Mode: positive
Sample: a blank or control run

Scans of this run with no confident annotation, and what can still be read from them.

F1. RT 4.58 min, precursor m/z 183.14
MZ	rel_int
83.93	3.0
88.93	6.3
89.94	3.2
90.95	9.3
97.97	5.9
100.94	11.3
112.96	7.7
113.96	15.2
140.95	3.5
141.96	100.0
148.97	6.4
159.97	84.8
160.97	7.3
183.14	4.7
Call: Ion formula probably C11H19O2+. This spectrum alone may not be enough to confirm it.

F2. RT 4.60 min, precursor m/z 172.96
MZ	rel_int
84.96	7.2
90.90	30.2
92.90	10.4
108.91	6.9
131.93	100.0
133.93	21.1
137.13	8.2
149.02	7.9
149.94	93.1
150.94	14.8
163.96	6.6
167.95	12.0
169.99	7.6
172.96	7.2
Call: Reads as inorganic or metal-containing ion. This scan alone may not settle the call. Confidence 0.52.

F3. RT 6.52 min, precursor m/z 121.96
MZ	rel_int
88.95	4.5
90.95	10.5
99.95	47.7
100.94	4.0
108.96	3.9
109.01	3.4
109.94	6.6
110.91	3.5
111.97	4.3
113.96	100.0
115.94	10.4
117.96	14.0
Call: Reads as inorganic or metal-containing ion. This scan alone may not settle the call. Confidence 0.71.

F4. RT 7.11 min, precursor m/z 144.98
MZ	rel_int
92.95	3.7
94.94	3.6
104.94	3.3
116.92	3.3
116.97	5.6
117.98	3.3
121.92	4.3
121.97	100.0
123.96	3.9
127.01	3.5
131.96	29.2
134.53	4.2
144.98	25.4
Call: Reads as inorganic or metal-containing ion. This scan alone may not settle the call. Confidence 0.61.

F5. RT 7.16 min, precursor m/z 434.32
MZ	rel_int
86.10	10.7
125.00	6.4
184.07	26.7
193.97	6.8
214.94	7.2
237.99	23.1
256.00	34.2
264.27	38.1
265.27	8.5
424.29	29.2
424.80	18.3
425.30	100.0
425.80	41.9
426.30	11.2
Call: Ion formula probably C23H45KN3O2+. Another ion of the same compound would help confirm this.

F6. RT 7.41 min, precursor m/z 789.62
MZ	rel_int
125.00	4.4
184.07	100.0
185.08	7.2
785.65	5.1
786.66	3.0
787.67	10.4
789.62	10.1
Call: A weak lead: PC 36:1, C44H86NO8P, [M+H]+. The selected precursor is its M+1 isotope peak. Confidence 0.61.

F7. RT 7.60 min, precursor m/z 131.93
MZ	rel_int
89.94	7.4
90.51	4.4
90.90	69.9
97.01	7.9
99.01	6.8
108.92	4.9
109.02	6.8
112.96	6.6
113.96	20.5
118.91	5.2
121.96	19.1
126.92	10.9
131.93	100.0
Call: Reads as inorganic or metal-containing ion. This scan alone may not settle the call. Confidence 0.68.

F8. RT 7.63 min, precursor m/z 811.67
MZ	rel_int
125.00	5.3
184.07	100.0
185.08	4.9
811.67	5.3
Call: [M+H]+ of SM 42:3;O2, C47H91N2O6P. This scan alone may not settle the call. Confidence 0.91.

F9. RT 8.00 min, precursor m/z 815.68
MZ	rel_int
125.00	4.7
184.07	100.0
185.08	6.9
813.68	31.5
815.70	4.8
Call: A weak lead: SM 42:2;O2, C47H93N2O6P, [M+H]+. The selected precursor is its M+2 isotope peak. Confidence 0.67.

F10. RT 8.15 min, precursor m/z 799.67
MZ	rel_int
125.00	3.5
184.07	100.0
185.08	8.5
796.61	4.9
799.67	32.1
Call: Likely the lipid SM 41:2;O2 (C46H91N2O6P, [M+H]+). This scan alone may not settle the call. Confidence 0.87.
